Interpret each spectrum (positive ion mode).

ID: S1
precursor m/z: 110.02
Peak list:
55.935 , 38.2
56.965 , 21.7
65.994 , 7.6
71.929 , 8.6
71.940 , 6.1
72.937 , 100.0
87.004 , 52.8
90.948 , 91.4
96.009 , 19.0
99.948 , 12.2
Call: Reads as inorganic or metal-containing ion. Confidence 0.80. Elutes at 38.9 min.

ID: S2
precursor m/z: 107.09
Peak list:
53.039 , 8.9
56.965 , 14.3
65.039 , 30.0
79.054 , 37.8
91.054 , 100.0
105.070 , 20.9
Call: No confident formula. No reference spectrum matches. Elutes at 38.9 min.

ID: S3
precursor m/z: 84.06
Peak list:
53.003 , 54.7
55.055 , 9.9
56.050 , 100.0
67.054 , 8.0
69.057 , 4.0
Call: No confident formula. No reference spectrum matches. Elutes at 38.9 min.

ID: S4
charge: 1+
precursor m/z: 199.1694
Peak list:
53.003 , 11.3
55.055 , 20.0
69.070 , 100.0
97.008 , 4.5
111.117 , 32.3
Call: Small ions: 111.117 C8H15+, 69.070 C5H9+, 55.055 C4H7+. No confident formula. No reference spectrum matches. Elutes at 38.9 min.

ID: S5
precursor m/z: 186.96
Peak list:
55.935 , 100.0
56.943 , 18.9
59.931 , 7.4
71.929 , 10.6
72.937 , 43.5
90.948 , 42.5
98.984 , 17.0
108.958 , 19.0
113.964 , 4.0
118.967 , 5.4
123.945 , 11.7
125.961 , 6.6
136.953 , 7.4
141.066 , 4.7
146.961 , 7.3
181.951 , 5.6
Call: Reads as inorganic or metal-containing ion. Confidence 0.80. Elutes at 38.9 min.

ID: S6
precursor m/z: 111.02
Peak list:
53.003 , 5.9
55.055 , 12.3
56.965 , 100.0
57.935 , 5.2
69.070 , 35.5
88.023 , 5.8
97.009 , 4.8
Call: No confident formula. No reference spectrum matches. Elutes at 38.9 min.

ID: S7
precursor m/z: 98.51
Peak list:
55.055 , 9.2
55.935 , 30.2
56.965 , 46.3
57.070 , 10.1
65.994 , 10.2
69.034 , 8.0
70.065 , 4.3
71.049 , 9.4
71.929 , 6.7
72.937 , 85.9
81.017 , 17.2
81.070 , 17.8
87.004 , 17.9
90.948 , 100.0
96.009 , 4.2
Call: No confident formula. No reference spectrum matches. Elutes at 38.9 min.

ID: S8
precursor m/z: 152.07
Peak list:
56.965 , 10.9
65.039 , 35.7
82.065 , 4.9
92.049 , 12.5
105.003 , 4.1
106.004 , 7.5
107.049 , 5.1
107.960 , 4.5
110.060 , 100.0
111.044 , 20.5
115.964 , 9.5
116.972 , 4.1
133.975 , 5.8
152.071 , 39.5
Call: Small ions: 111.044 C6H7O2+, 110.060 C6H8NO+, 107.049 C7H7O+, 92.049 C6H6N+, 65.039 C5H5+. No confident formula. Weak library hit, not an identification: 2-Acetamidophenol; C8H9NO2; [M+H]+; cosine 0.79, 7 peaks. Elutes at 38.9 min.

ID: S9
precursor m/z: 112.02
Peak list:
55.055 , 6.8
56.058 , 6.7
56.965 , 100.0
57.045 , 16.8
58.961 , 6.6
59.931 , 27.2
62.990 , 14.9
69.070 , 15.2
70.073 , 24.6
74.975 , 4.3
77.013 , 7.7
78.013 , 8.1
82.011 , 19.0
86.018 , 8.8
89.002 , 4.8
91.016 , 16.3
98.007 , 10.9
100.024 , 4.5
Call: No confident formula. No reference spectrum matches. Elutes at 38.9 min.

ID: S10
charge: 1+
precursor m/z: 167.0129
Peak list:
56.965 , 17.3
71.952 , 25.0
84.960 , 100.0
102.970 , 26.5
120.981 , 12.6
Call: Reads as calcium adduct ion (CaC5H7N2O2+). Confidence 0.75. Elutes at 38.9 min.

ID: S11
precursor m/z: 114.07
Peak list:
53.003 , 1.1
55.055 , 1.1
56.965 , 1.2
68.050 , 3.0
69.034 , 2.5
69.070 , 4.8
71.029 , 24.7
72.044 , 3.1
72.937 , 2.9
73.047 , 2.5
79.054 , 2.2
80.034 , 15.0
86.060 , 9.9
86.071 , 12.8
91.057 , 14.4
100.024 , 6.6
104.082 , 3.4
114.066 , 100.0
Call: No confident formula. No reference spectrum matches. Elutes at 38.9 min.

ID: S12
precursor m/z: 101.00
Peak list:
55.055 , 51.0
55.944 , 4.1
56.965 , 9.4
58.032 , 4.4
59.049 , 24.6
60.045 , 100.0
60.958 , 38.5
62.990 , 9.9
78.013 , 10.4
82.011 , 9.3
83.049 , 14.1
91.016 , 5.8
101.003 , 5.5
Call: No confident formula. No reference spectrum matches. Elutes at 38.9 min.

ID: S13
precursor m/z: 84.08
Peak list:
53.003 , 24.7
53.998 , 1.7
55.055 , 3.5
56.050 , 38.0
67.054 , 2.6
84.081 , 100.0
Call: Small ions: 67.054 C5H7+, 56.050 C3H6N+, 55.055 C4H7+. No confident formula. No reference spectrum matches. Elutes at 38.9 min.

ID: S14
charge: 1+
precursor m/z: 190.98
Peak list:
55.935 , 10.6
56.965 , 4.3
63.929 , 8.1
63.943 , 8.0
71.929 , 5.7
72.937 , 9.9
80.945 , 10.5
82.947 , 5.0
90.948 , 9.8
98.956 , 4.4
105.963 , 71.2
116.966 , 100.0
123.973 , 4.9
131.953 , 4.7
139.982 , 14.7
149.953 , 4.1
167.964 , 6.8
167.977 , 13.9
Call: Reads as inorganic or metal-containing ion. Confidence 0.80. Elutes at 38.9 min.

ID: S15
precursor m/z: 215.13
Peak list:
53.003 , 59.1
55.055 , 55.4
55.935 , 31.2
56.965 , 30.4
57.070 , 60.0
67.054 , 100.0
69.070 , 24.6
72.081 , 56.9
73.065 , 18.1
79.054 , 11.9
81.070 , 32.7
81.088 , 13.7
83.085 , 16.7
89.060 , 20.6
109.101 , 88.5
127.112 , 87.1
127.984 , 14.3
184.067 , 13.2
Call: Small ions: 109.101 C8H13+, 83.085 C6H11+, 81.070 C6H9+, 79.054 C6H7+, 72.081 C4H10N+, 69.070 C5H9+, 67.054 C5H7+, 57.070 C4H9+, 55.055 C4H7+. No confident formula. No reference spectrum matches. Elutes at 38.9 min.

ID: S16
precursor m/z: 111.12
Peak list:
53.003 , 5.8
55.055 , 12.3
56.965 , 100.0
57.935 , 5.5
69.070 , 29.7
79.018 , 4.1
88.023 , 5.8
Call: No confident formula. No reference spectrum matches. Elutes at 38.9 min.

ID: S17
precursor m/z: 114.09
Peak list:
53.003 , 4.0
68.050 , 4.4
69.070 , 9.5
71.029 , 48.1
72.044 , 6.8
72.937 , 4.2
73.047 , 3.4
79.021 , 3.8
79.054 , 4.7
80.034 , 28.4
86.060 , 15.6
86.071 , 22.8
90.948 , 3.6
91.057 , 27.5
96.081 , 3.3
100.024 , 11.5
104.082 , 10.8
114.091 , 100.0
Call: Small ions: 96.081 C6H10N+, 86.071 C3H8N3+, 86.060 C4H8NO+, 72.044 C3H6NO+, 69.070 C5H9+, 68.050 C4H6N+. No confident formula. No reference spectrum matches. Elutes at 39.0 min.

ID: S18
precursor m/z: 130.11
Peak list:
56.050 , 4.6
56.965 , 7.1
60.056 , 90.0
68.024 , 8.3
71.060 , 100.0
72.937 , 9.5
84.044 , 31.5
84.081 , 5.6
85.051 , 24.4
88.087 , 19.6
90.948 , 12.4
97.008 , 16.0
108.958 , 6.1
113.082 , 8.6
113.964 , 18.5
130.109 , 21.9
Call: Small ions: 113.082 C4H9N4+, 88.087 C3H10N3+, 84.081 C5H10N+, 71.060 C3H7N2+. No confident formula. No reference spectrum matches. Elutes at 39.0 min.

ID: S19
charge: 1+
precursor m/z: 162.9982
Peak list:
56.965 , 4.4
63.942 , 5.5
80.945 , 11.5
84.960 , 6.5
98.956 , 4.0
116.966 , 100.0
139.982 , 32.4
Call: Reads as inorganic or metal-containing ion. Confidence 0.80. Elutes at 39.0 min.

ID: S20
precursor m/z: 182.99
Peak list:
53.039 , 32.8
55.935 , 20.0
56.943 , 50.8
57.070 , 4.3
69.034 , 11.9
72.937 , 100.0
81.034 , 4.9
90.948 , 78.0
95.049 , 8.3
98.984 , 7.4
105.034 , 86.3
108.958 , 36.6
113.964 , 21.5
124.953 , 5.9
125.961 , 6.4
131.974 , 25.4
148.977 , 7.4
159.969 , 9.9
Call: Reads as inorganic or metal-containing ion. Confidence 0.80. Elutes at 39.0 min.

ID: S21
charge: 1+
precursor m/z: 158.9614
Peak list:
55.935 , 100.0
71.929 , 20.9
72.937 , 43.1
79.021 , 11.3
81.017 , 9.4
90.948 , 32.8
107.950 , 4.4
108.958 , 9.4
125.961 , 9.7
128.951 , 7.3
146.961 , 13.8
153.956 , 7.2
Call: Reads as inorganic or metal-containing ion. Confidence 0.80. Elutes at 39.0 min.

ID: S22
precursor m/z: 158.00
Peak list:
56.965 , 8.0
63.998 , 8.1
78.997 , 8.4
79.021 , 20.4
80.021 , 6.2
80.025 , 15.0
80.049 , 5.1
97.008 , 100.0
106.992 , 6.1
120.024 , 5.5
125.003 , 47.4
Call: Small ions: 80.025 C3H2N3+. No confident formula. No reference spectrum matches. Elutes at 39.0 min.

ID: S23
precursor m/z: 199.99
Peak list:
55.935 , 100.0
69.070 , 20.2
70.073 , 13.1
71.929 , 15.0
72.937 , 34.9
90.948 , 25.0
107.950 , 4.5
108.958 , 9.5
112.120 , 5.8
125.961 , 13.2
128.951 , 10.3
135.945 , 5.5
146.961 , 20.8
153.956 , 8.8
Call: Reads as inorganic or metal-containing ion. Confidence 0.80. Elutes at 39.0 min.

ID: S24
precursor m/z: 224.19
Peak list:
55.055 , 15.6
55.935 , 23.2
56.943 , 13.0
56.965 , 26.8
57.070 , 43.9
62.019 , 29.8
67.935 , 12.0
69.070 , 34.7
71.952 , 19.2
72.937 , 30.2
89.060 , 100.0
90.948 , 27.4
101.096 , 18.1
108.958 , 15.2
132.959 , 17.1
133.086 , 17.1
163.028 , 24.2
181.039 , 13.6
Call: No confident formula. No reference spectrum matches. Elutes at 39.0 min.

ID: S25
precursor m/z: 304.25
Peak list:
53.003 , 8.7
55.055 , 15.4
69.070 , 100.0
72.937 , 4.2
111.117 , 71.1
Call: Small ions: 111.117 C8H15+, 69.070 C5H9+, 55.055 C4H7+. No confident formula. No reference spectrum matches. Elutes at 39.0 min.

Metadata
MS platform: Q Exactive
Run type: standard
Method: MS/MS fragmentation, positive mode
Material: metabolite standard mixture 3 (sugars, organic acids, phosphates, nucleotides)
Dataset: Glasgow Polyomics Metabolite Standards (mainly amino acid, sugar, nucleotide, and TCA cycle metabolism) measured with pHILIC and HILIC gradients
